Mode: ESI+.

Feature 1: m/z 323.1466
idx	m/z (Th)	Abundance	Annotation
1	57.0703	28	C4H9+
2	58.0143	16
3	175.1112	22	C12H15O+ (C3H9NaO5 lost)
4	251.1254	74	C12H20NaO4+ (C3H4O2 lost)
5	300.7724	17
6	305.1725	27
7	306.3311	18
8	308.0670	19
9	323.1464	1000	C15H24NaO6+ precursor
Annotation?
Tentative composition C15H24NaO6+. It comes off at 5.2 min.

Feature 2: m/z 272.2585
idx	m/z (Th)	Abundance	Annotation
1	64.9540	26
2	86.0600	76	C4H8NO+ (C12H26O lost)
3	100.0757	177	C5H10NO+ (C11H24O lost)
4	254.2476	1000	C16H32NO+ (H2O lost)
5	272.2586	386	C16H34NO2+ precursor
Best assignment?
Ion C16H34NO2+, likely [M+H]+ of C16H33NO2; structure open. It comes off at 5.2 min.
Ranked candidates for C16H33NO2 [M+H]+: CCCCCCCCCCCCN1CCOC(O)C1 (in silico), p=11% | not listed, p=89%

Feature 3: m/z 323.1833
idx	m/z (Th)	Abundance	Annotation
1	57.0704	326	C4H9+
2	59.9131	103
3	59.9189	121
4	63.9350	125
5	120.8561	138
6	251.1251	735	C12H20NaO4+ (C4H8O lost)
7	305.1731	310	C16H26NaO4+ (H2O lost)
8	323.1831	1000	C16H28NaO5+ precursor
Annotation?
Tentative composition C16H28NaO5+. A better scan would help confirm this. It comes off at 5.2 min.

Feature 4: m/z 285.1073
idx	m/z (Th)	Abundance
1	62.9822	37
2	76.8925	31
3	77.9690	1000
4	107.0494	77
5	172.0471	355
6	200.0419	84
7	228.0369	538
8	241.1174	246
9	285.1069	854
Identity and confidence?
Precursor loses CO2 to 241.1174. Low-mass fragments fit 107.0494 C7H7O+. It comes off at 5.3 min.

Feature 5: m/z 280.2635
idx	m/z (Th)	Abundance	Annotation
1	55.0547	386	C4H7+
2	57.0703	325	C4H9+
3	67.0546	493	C5H7+
4	69.0702	631	C5H9+
5	71.0858	219	C5H11+
6	81.0700	893	C6H9+ (C12H25NO lost)
7	83.0856	663	C6H11+ (C12H23NO lost)
8	93.0699	183	C7H9+ (C11H25NO lost)
9	95.0855	948	C7H11+ (C11H23NO lost)
10	97.1011	399	C7H13+ (C11H21NO lost)
11	100.0755	278	C5H10NO+ (C13H24 lost)
12	105.0699	171	C8H9+ (C10H25NO lost)
13	107.0854	273	C8H11+ (C10H23NO lost)
14	109.1012	712	C8H13+ (C10H21NO lost)
15	114.0913	202	C6H12NO+ (C12H22 lost)
16	119.0854	224	C9H11+ (C9H23NO lost)
17	121.1013	252	C9H13+ (C9H21NO lost)
18	123.1167	380	C9H15+ (C9H19NO lost)
19	133.1009	326	C10H13+ (C8H21NO lost)
20	135.1165	285	C10H15+ (C8H19NO lost)
21	137.1326	215	C10H17+ (C8H17NO lost)
22	147.1164	298	C11H15+ (C7H19NO lost)
23	149.1323	230	C11H17+ (C7H17NO lost)
24	161.1325	321
25	175.1476	198
26	245.2264	798	C18H29+ (H2O + NH3 lost)
27	263.2369	1000	C18H31O+ (NH3 lost)
28	280.2634	835	C18H34NO+ precursor
Best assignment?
The ion is C18H34NO+. It comes off at 5.4 min.

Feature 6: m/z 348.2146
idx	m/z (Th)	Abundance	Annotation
1	51.9164	25
2	57.0704	157	C4H9+
3	79.9726	23
4	107.0857	28	C8H11+
5	155.0700	28	C8H11O3+ (C10H20NNaO lost)
6	164.1046	28	C8H15NNaO+ (C10H16O3 lost)
7	189.1136	26
8	194.1151	31	C9H17NNaO2+ (C9H14O2 lost)
9	206.1148	30	C10H17NNaO2+ (C8H14O2 lost)
10	213.1123	32	C11H17O4+ (C7H14NNa lost)
11	239.1276	60	C13H19O4+ (C5H12NNa lost)
12	248.1260	110	C12H19NNaO3+ (C6H12O lost)
13	257.1385	34
14	285.1703	66
15	303.1803	67	C16H26NNaO3+•
16	331.2634	44
17	348.2152	1000	C18H31NNaO4+ precursor
Which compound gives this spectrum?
Tentative composition C18H31NNaO4+. It comes off at 5.4 min.

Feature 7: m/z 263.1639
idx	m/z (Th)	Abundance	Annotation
1	57.0703	264	C4H9+
2	58.8875	16
3	64.9777	49
4	73.8986	15
5	81.0702	29	C6H9+ (C10H14O3 lost)
6	93.0698	21	C7H9+ (C9H14O3 lost)
7	95.0855	29	C7H11+ (C9H12O3 lost)
8	119.0853	42	C9H11+ (C7H12O3 lost)
9	121.1015	21	C9H13+ (C7H10O3 lost)
10	133.1009	20	C10H13+ (C6H10O3 lost)
11	147.0803	161	C10H11O+ (C6H12O2 lost)
12	155.9196	18
13	160.1639	19
14	165.0905	42	C10H13O2+ (C6H10O lost)
15	189.0901	39	C12H13O2+ (C4H10O lost)
16	203.1426	30	C14H19O+ (C2H4O2 lost)
17	207.1014	226	C12H15O3+ (C4H8 lost)
18	217.1223	42	C14H17O2+ (C2H6O lost)
19	221.1731	39
20	245.1170	27
21	263.1638	1000	C16H23O3+ precursor
Best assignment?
Ion C16H23O3+, likely [M+H]+ of C16H22O3; structure open. It comes off at 5.4 min.

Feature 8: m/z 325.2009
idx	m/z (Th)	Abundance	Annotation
1	57.0704	1000	C4H9+
2	64.9775	71
3	69.0703	81	C5H9+
4	79.0668	51
5	97.0649	68	C6H9O+
6	105.9255	58
7	107.0856	102	C8H11+
8	121.1014	83	C9H13+
9	123.0804	104	C8H11O+
10	135.1168	176	C10H15+ (C8H14O5 lost)
11	149.0961	91	C10H13O+ (C8H16O4 lost)
12	151.0753	277	C9H11O2+ (C9H18O3 lost)
13	151.1109	74	C10H15O+ (C8H14O4 lost)
14	163.1117	625	C11H15O+ (C7H14O4 lost)
15	168.1102	81
16	181.1220	194	C11H17O2+ (C7H12O3 lost)
17	189.1270	218	C13H17O+ (C5H12O4 lost)
18	219.1739	319	C15H23O+ (C3H6O4 lost)
19	256.2934	66
Best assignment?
Tentative composition C18H29O5+. It comes off at 5.4 min.
Ranked candidates for C18H28O5 [M+H]+: CC(C)(C)c1ccc2c(c1)OCCOCCOCCOCCO2, p=7% | CCC(C)C(=O)OC1CCC2(C)CC(=O)CC2C1(C)OC(C)=O (in silico), p=4% | not listed, p=89%

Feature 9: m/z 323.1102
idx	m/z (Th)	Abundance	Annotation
1	57.0703	139	C4H9+
2	113.9933	46
3	139.9053	41
4	323.1105	1000	C14H20NaO7+ precursor
Best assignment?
Ion C14H20NaO7+, likely [M+Na]+ of C14H20O7; structure open. Another ion of the same compound would help confirm this. It comes off at 5.4 min.

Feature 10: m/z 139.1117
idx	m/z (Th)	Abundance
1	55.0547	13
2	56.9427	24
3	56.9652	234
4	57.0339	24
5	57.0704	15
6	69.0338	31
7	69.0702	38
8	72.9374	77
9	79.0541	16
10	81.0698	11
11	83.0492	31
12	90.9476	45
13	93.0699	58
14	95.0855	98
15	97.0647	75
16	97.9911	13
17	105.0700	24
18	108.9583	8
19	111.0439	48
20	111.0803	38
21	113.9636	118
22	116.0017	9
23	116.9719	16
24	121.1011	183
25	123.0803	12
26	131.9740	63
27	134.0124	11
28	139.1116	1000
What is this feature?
The ion is C9H15O+. It comes off at 5.4 min.

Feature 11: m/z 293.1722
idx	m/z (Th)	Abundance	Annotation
1	57.0704	21	C4H9+
2	69.0449	20
3	157.0598	24
4	173.1249	25
5	174.0945	23
6	249.1823	196	C14H26NaO2+ (CO2 lost)
7	293.1725	1000	C15H26NaO4+ precursor
Identity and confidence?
Tentative composition C15H26NaO4+. A better scan would help confirm this. It comes off at 5.4 min.

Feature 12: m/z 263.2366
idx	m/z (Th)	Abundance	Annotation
1	57.0703	787	C4H9+
2	64.9778	118
3	67.0546	200	C5H7+ (C13H24O lost)
4	69.0702	120	C5H9+ (C13H22O lost)
5	71.0856	74	C5H11+ (C13H20O lost)
6	79.0544	74	C6H7+ (C12H24O lost)
7	81.0701	220	C6H9+ (C12H22O lost)
8	83.0858	79	C6H11+ (C12H20O lost)
9	93.0700	108	C7H9+ (C11H22O lost)
10	95.0854	318	C7H11+ (C11H20O lost)
11	97.1014	70	C7H13+ (C11H18O lost)
12	109.1009	189	C8H13+ (C10H18O lost)
13	119.0859	89	C9H11+ (C9H20O lost)
14	121.1009	123	C9H13+ (C9H18O lost)
15	123.1167	99	C9H15+ (C9H16O lost)
16	133.1010	168	C10H13+ (C8H18O lost)
17	135.1166	123	C10H15+ (C8H16O lost)
18	147.1169	135	C11H15+ (C7H16O lost)
19	149.1325	56	C11H17+ (C7H14O lost)
20	161.1321	77	C12H17+ (C6H14O lost)
21	163.1479	53	C12H19+ (C6H12O lost)
22	175.1480	146	C13H19+ (C5H12O lost)
23	177.0910	89
24	193.1586	64	C13H21O+ (C5H10 lost)
25	207.1009	122
26	221.1538	1000
27	245.2263	194	C18H29+ (H2O lost)
28	263.2364	409	C18H31O+ precursor
Annotation?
The ion is C18H31O+. It comes off at 5.5 min.

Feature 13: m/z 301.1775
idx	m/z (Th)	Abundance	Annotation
1	57.0703	117	C4H9+
2	87.0078	116	C3H3O3+
3	109.1011	157	C8H13+ (C9H13NaO3 lost)
4	121.1011	84	C9H13+ (C8H13NaO3 lost)
5	133.1012	90	C10H13+ (C7H13NaO3 lost)
6	135.0805	77	C9H11O+ (C8H15NaO2 lost)
7	137.0599	154	C8H9O2+ (C9H17NaO lost)
8	137.0960	1000	C9H13O+ (C8H13NaO2 lost)
9	149.0958	204	C10H13O+ (C7H13NaO2 lost)
10	151.1116	110	C10H15O+ (C7H11NaO2 lost)
11	153.0537	71	C8H9O3+ (C9H17Na lost)
12	161.0961	73	C11H13O+ (C6H13NaO2 lost)
13	165.0542	75	C9H9O3+ (C8H17Na lost)
14	167.1070	146	C10H15O2+ (C7H11NaO lost)
15	168.1098	107
16	169.0857	750	C9H13O3+ (C8H13Na lost)
17	177.0908	233	C11H13O2+ (C6H13NaO lost)
18	179.0704	437	C10H11O3+ (C7H15Na lost)
19	179.1064	802	C11H15O2+ (C6H11NaO lost)
20	183.0657	83
21	195.1013	178	C11H15O3+ (C6H11Na lost)
22	197.0807	814
23	201.0882	184	C11H14NaO2+ (C6H12O lost)
24	205.0850	86
25	223.0957	70
26	241.1068	431
27	259.1176	84
28	301.1772	546	C17H26NaO3+ precursor
Annotation?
Tentative composition C17H26NaO3+. Another ion of the same compound would help confirm this. It comes off at 5.5 min.

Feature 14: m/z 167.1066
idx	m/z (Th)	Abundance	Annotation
1	57.0340	109	C3H5O+ (C7H10O lost)
2	57.0704	21
3	67.0546	21
4	69.0338	28
5	69.0702	43	C5H9+ (C5H6O2 lost)
6	79.0544	24
7	81.0700	127	C6H9+ (C4H6O2 lost)
8	83.0492	30
9	84.9598	114
10	93.0699	70	C7H9+ (C3H6O2 lost)
11	95.0855	114	C7H11+ (C3H4O2 lost)
12	97.0648	70	C6H9O+ (C4H6O lost)
13	102.9701	31
14	105.0698	25
15	111.0803	72	C7H11O+ (C3H4O lost)
16	121.1011	227	C9H13+ (CH2O2 lost)
17	139.1117	1000	C9H15O+ (CO lost)
18	167.1066	139	C10H15O2+ precursor
Identity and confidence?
The ion is C10H15O2+. A better scan would help confirm this. It comes off at 5.5 min.

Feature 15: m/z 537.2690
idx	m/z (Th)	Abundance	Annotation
1	57.0704	651	C4H9+
2	68.0815	39
3	91.8701	52
4	123.0809	42	C8H11O+
5	151.1322	37
6	167.1071	101	C10H15O2+
7	183.1379	1000	C11H19O2+
8	189.1263	38
9	211.1324	49	C12H19O3+
10	215.1070	59	C14H15O2+
11	225.0907	39
12	229.0866	39
13	233.1171	52	C14H17O3+
14	243.1017	87	C15H15O3+
15	250.2059	37
16	257.1569	50
17	271.1694	95	C18H23O2+
18	273.1488	71	C17H21O3+
19	281.1517	46
20	289.1794	44	C18H25O3+
21	295.2839	40
22	299.1650	175	C19H23O3+
23	311.1641	87	C20H23O3+
24	358.7870	42
25	395.2183	60
26	413.2319	46	C25H33O5+ (C3H8O5 lost)
27	461.0457	41
28	473.2528	291	C27H37O7+ (CH2O2 + H2O lost)
Annotation?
Ion C28H41O10+, likely [M+H]+ of C28H40O10; structure open. It comes off at 5.5 min.

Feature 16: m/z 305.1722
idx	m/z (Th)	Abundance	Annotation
1	57.0703	17
2	90.9765	34
3	91.8691	15
4	137.0573	193	C6H10NaO2+ (C10H16O2 lost)
5	190.0964	564
6	208.1060	15
7	249.1103	26	C12H18NaO4+ (C4H8 lost)
8	287.1619	23	C16H24NaO3+ (H2O lost)
9	305.1725	1000	C16H26NaO4+ precursor
Annotation?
Tentative composition C16H26NaO4+. Another ion of the same compound would help confirm this. It comes off at 5.5 min.

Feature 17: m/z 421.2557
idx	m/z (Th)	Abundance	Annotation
1	57.0702	21	C4H9+
2	68.0235	41
3	83.0105	77	C2H4NaO2+
4	89.0594	19
5	98.0338	51
6	111.0416	327	C4H8NaO2+
7	127.0365	288	C4H8NaO3+
8	167.1929	25
9	171.0624	66	C6H12NaO4+
10	173.0782	288	C6H14NaO4+
11	188.0658	40
12	199.0937	60	C8H16NaO4+
13	231.1379	24	C15H19O2+ (C7H19NaO4 lost)
14	288.0781	20
15	364.1860	102	C18H29NaO6+•
16	365.1914	37
17	421.2555	1000	C22H38NaO6+ precursor
Which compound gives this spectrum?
Tentative composition C22H38NaO6+. A better scan would help confirm this. It comes off at 5.7 min.

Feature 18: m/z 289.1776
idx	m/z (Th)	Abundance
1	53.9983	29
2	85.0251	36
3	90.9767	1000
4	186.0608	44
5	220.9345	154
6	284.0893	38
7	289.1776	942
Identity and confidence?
Tentative composition C16H26NaO3+. Another ion of the same compound would help confirm this. Much of the strong signal is not assigned to this ion. It comes off at 5.8 min.

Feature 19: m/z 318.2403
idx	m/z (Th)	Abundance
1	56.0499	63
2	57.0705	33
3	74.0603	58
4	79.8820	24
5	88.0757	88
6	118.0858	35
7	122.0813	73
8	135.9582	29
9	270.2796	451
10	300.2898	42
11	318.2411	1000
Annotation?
Tentative composition C18H33NNaO2+. Another ion of the same compound would help confirm this. It comes off at 5.8 min.

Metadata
Source given for the study: environmental samples
Mass spectrometer: Q Exactive
Study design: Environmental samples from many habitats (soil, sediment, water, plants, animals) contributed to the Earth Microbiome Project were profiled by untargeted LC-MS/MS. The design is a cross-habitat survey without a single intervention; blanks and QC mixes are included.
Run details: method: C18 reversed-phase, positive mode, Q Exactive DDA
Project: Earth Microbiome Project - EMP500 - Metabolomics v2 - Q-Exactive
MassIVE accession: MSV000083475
